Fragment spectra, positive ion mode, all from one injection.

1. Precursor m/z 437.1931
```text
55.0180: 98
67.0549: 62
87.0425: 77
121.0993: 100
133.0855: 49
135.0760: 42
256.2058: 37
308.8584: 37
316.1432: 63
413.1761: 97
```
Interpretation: Tentatively Eplerenone, COC(=O)C1CC2=CC(=O)CCC2(C)C23OC2CC2(C)C(CCC24CCC(=O)O4)C13 or a related isomer (C24H30O6, [M+Na]+). Likely class: Steroids and steroid derivatives. A better scan would help confirm this. Confidence 0.58. Retention 494 s.
Peak formulas, by exact mass: 316.1432: C20H21NaO2+•; 67.0549: C5H7+; 55.0180: C3H3O+
Ranked candidates for C24H30O6 [M+Na]+: Eplerenone, COC(=O)C1CC2=CC(=O)CCC2(C)C23OC2CC2(C)C(CCC24CCC(=O)O4)C13: 0.35; Applanone C, CC(=O)C1=CC(O)C2(C)C1(C)C(=O)C=C1C3(C)CCC(=O)C(C)(C)C3CC(=O)C12O: 0.04; other: 0.61

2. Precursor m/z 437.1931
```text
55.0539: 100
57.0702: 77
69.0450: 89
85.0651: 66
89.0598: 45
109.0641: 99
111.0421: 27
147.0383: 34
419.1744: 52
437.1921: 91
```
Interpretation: Ion formula probably C24H30NaO6+. A better scan would help confirm this. Confidence 0.80. Retention 492 s.
Peak formulas, by exact mass: 437.1921: C24H30NaO6+ precursor; 111.0421: C4H8NaO2+; 109.0641: C7H9O+; 85.0651: C5H9O+; 57.0702: C4H9+; 55.0539: C4H7+

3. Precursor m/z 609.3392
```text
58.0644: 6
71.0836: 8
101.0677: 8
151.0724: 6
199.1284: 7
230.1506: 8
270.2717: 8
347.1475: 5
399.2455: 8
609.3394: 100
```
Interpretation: Ion formula probably C34H50NaO8+. A better scan would help confirm this. Retention 498 s.

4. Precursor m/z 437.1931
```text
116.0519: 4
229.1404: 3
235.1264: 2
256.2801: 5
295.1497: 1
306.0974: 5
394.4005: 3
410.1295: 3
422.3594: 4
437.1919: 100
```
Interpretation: Ion formula probably C24H30NaO6+. A better scan would help confirm this. Retention 495 s.

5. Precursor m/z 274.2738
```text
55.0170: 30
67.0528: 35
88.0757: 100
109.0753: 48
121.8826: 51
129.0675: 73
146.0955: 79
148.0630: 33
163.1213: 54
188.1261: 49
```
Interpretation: Ion formula C16H36NO2+; adduct and structure open. Some main peaks are unassigned, so the spectrum may be mixed. Retention 494 s.

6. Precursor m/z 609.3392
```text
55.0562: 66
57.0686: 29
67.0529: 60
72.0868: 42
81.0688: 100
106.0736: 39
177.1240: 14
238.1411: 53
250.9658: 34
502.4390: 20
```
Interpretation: Ion formula C34H50NaO8+; adduct and structure open. Another ion of the same compound would help confirm this. Retention 493 s.

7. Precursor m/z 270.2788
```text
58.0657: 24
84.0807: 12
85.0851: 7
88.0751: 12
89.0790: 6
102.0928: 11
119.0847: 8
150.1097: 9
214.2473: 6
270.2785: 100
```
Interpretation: Ion formula probably C17H36NO+. Retention 497 s.

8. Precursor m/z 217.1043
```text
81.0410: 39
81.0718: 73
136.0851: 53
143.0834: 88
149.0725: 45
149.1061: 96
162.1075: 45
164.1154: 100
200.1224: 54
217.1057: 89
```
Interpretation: No confident formula. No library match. Retention 497 s.

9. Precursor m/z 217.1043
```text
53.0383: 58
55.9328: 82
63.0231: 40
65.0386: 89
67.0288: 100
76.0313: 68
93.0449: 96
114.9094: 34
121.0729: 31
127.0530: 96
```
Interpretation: Small ions: 93.0449 C5H5N2+, 67.0288 C3H3N2+, 65.0386 C5H5+, 63.0231 C5H3+, 53.0383 C4H5+. No confident formula. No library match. Retention 493 s.

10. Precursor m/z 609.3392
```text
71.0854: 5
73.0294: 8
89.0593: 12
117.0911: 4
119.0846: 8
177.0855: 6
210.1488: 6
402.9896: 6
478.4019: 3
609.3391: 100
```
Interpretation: Ion formula probably C34H50NaO8+. Retention 493 s.

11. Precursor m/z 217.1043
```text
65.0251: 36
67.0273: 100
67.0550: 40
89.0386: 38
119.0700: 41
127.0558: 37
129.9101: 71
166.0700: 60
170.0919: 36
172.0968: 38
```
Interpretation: Small ions: 170.0919 C7H12N3O2+, 119.0700 C5H11O3+, 89.0386 C7H5+, 67.0550 C5H7+. No confident formula. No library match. Retention 497 s.

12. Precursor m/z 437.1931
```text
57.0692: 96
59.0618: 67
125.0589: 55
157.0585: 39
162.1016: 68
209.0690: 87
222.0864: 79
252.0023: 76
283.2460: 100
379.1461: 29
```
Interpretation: Ion formula probably C24H30NaO6+. A better scan would help confirm this. Confidence 0.73. Retention 499 s.
Peak formulas, by exact mass: 125.0589: C7H9O2+; 57.0692: C4H9+

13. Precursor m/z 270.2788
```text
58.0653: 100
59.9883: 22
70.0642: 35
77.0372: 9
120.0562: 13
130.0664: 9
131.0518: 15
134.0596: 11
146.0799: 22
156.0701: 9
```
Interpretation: Ion formula probably C17H36NO+. Confidence 0.68. Retention 498 s.
Peak formulas, by exact mass: 70.0642: C4H8N+; 58.0653: C3H8N+

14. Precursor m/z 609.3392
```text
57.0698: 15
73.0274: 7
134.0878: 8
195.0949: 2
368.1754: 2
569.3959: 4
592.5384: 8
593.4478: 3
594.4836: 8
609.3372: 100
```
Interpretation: Ion formula probably C34H50NaO8+. A better scan would help confirm this. Retention 498 s.

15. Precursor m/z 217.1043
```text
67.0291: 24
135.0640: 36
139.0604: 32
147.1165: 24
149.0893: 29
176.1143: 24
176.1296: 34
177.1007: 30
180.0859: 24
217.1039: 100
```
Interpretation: Small ions: 67.0291 C3H3N2+. No confident formula. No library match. Retention 495 s.

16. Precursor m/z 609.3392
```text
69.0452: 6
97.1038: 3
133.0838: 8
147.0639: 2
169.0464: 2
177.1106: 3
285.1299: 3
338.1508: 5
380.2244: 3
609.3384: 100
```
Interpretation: Ion formula probably C34H50NaO8+. A better scan would help confirm this. Retention 493 s.

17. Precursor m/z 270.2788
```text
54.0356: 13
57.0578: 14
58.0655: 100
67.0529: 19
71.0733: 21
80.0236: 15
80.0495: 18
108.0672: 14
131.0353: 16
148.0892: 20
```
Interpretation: Ion formula C17H36NO+; adduct and structure open. A better scan would help confirm this. Confidence 0.95. Retention 492 s.
Peak formulas, by exact mass: 58.0655: C3H8N+

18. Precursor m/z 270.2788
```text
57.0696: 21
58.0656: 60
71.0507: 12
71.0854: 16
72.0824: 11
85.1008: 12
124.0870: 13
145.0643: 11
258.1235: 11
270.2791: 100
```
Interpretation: Ion formula C17H36NO+; adduct and structure open. Retention 495 s.

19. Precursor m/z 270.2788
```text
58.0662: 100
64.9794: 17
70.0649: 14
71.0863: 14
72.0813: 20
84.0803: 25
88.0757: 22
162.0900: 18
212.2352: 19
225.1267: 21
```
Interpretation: Ion formula probably C17H36NO+. Retention 494 s.

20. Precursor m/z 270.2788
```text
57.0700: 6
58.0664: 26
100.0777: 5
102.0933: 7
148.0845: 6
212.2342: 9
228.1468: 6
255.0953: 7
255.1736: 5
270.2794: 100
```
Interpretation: Ion formula C17H36NO+; adduct and structure open. A better scan would help confirm this. Retention 493 s.

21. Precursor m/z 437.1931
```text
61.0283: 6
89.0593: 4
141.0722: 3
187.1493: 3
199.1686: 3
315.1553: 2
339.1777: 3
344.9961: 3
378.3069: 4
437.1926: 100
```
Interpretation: Ion formula probably C24H30NaO6+. A better scan would help confirm this. Retention 494 s.

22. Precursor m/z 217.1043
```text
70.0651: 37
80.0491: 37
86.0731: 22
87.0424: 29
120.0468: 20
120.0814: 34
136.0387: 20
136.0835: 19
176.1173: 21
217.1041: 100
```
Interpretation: Small ions: 80.0491 C5H6N+, 70.0651 C4H8N+. Possible markers: 70.0651 (proline immonium). No confident formula. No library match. Retention 492 s.

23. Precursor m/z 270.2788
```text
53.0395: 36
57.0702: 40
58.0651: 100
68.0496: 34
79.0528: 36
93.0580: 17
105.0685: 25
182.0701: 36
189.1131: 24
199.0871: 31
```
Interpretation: Ion formula probably C17H36NO+. Confidence 0.68. Retention 495 s.
Peak formulas, by exact mass: 68.0496: C4H6N+; 58.0651: C3H8N+; 57.0702: C4H9+; 53.0395: C4H5+

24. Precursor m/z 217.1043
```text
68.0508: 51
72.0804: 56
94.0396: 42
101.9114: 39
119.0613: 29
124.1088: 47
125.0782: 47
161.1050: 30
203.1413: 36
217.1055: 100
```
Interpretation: Small ions: 94.0396 C4H4N3+, 72.0804 C4H10N+. No confident formula. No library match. Retention 498 s.

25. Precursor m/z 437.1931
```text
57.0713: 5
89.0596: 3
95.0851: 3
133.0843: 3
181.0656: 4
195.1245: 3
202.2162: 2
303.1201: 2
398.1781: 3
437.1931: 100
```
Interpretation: Ion formula probably C24H30NaO6+. A better scan would help confirm this. Retention 496 s.

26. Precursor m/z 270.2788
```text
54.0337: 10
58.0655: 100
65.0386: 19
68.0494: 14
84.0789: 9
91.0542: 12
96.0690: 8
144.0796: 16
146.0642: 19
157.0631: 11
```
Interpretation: C17H36NO+; most likely C17H36NO as [M]+. No structure assigned. A better scan would help confirm this. Confidence 0.83. Retention 493 s.
Peak formulas, by exact mass: 68.0494: C4H6N+; 65.0386: C5H5+; 58.0655: C3H8N+; 54.0337: C3H4N+
Ranked candidates for C17H36NO [M]+: dodecyl-[(E)-3-hydroxyprop-1-enyl]-dimethylazanium, CCCCCCCCCCCC[N+](C)(C)C=CCO: 0.24; dodecyl-dimethyl-(oxiran-2-ylmethyl)azanium, CCCCCCCCCCCC[N+](C)(C)CC1CO1: 0.09; dodecyl-dimethyl-(2-oxopropyl)azanium, CCCCCCCCCCCC[N+](C)(C)CC(C)=O: 0.03; other: 0.64

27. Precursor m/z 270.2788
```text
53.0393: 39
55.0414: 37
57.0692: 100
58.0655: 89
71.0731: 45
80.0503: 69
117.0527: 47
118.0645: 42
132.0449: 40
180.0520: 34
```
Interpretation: Ion formula C17H36NO+; adduct and structure open. A better scan would help confirm this. Retention 494 s.

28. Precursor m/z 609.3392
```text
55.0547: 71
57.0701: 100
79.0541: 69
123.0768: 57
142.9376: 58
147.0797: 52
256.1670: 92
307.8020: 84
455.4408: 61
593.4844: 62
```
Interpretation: Ion formula probably C34H50NaO8+. A better scan would help confirm this. Retention 498 s.

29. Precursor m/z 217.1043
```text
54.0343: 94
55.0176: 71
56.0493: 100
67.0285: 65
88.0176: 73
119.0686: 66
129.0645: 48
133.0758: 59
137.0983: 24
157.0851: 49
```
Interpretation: Small ions: 133.0758 C8H9N2+, 67.0285 C3H3N2+, 56.0493 C3H6N+. No confident formula. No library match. Retention 495 s.

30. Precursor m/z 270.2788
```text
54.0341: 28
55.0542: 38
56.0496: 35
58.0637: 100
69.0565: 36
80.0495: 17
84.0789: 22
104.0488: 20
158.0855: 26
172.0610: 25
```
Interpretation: Ion formula C17H36NO+; adduct and structure open. A better scan would help confirm this. Retention 496 s.

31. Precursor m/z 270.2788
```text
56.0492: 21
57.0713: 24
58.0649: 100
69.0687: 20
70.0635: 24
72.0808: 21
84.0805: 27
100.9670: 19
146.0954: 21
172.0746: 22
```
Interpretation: Ion formula probably C17H36NO+. Confidence 0.80. Retention 496 s.
Peak formulas, by exact mass: 84.0805: C5H10N+; 72.0808: C4H10N+; 58.0649: C3H8N+; 56.0492: C3H6N+
Ranked candidates: dodecyl-dimethyl-(oxiran-2-ylmethyl)azanium, CCCCCCCCCCCC[N+](C)(C)CC1CO1 as [M]+: 0.11; 2,2,6,6-tetramethyl-1-octoxypiperidine, CCCCCCCCON1C(C)(C)CCCC1(C)C as [M+H]+: 0.03; other: 0.86

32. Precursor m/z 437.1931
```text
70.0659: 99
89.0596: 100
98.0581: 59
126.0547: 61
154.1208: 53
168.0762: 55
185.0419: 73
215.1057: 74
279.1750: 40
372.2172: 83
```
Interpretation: Small ions: 168.0762 C7H10N3O2+, 89.0596 C4H9O2+, 70.0659 C4H8N+. Possible markers: 89.0596 (polyethylene glycol unit), 70.0659 (proline immonium). No confident formula. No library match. Retention 495 s.

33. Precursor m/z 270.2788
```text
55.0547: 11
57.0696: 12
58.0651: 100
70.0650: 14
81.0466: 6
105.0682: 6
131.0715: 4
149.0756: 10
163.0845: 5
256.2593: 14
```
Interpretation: Ion formula probably C17H36NO+. Confidence 0.88. Retention 499 s.
Peak formulas, by exact mass: 70.0650: C4H8N+; 58.0651: C3H8N+; 57.0696: C4H9+; 55.0547: C4H7+

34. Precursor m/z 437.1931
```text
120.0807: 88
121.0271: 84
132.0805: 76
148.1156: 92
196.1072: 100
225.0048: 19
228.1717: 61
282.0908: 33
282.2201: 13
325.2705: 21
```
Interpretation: Small ions: 132.0805 C9H10N+, 120.0807 C8H10N+. Possible markers: 120.0807 (phenylalanine immonium). No confident formula. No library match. Retention 497 s.

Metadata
Instrument: 6545 Q-TOF LC/MS
Sample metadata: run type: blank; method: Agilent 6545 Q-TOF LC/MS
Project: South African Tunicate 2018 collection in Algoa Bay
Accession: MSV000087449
